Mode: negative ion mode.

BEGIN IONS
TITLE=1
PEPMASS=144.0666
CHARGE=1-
58.0296 100 C2H4NO-
65.2952 25
100.6823 30
102.0562 50 C4H8NO2-
END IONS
[M-H]- of C6H11NO3; best candidate, uncertain: 4-acetamidobutanoate, CC(=O)NCCCC(=O)O. Elutes at 7.7 min. Collision energy 37.
Structure candidates for C6H11NO3 [M-H]-, most likely first: 4-acetamidobutanoate, CC(=O)NCCCC(=O)O, p=0.69; 2-acetamidobutanoic acid, CCC(NC(C)=O)C(=O)O, p=0.03; 3-acetamidobutanoic acid, CC(=O)NC(C)CC(=O)O, p=0.03; none of these, p=0.25

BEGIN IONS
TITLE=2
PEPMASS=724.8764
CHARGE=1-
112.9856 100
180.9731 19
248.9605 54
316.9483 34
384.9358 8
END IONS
Probably not a sample metabolite as such: salt cluster ion, C11H7O18F6Na8-. Elutes at 7.7 min. Collision energy 37.

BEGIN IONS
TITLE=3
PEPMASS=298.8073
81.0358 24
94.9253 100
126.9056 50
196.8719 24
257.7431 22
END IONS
Reads as inorganic or metal-containing ion. Elutes at 7.8 min. Collision energy 37.

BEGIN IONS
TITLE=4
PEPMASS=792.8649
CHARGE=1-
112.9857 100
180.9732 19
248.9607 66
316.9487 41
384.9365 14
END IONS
Probably not a sample metabolite as such: salt cluster ion, C12H8O20F6Na9-. Elutes at 7.7 min. Collision energy 37.

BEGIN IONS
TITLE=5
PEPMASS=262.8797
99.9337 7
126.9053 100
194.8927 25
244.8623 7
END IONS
Reads as inorganic or metal-containing ion. Elutes at 7.7 min. Collision energy 37.

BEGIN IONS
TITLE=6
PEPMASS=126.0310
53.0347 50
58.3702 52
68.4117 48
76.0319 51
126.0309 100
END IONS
Tentative composition C4H4N3O2-. Another ion of the same compound would help confirm this. Some main peaks are unassigned, so the spectrum may be mixed. Elutes at 7.7 min. Collision energy 37.

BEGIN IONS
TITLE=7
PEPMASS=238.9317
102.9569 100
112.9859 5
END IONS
Reads as inorganic or metal-containing ion. Elutes at 7.8 min. Collision energy 37.

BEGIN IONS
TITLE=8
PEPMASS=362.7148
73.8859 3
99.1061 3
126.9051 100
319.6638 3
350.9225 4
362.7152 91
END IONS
Reads as inorganic or metal-containing ion. Elutes at 7.7 min. Collision energy 37.

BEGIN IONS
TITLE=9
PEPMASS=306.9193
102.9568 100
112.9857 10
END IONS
Probably not a sample metabolite as such: salt cluster ion, C4O4ClF6Na2-. Elutes at 7.7 min. Collision energy 37.

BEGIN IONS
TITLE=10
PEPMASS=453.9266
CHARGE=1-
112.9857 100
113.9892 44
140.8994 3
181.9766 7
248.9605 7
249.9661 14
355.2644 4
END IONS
Reads as inorganic or metal-containing ion. Elutes at 7.8 min. Collision energy 37.

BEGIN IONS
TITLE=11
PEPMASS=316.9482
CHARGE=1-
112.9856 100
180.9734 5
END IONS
Probably not a sample metabolite as such: salt cluster ion, C5HO6F6Na2-. Elutes at 7.7 min. Collision energy 37.

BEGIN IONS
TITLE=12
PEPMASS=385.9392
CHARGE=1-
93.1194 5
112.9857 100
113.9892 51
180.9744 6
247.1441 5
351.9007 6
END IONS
Reads as inorganic or metal-containing ion. Elutes at 7.7 min. Collision energy 37.

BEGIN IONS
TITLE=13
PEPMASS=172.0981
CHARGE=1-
72.1352 6
75.0089 4 C2H3O3-
102.0561 100 C4H8NO2-
END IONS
Likely formula C8H15NO3 ([M-H]-, ion C8H14NO3-). Class: Carboxylic acids and derivatives. Elutes at 7.7 min. Collision energy 37.

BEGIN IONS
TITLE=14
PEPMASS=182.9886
68.9958 63 CF3-
72.4381 6
112.9858 100 C2F3O2-
END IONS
Ion formula C3HF6O2-; adduct and structure open. Elutes at 7.7 min. Collision energy 37.

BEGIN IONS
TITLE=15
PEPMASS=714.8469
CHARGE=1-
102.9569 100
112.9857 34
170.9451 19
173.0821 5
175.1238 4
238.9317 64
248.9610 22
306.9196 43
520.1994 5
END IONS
Probably not a sample metabolite as such: salt cluster ion, C10H10O20ClNa10-. Elutes at 7.7 min. Collision energy 37.

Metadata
Organism: Mus musculus
Acquired on: Thermo Q Exactive Plus Orbitrap
Material: primary hepatocytes
Time: 60 min after glutamine
Genotype: wild type
Treatment: 5 mM glutamine resupply after glutamine-free medium
Sample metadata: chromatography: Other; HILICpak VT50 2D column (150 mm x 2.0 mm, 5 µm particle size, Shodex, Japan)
Title: GLS2KO vs WT mouse hepatocytes
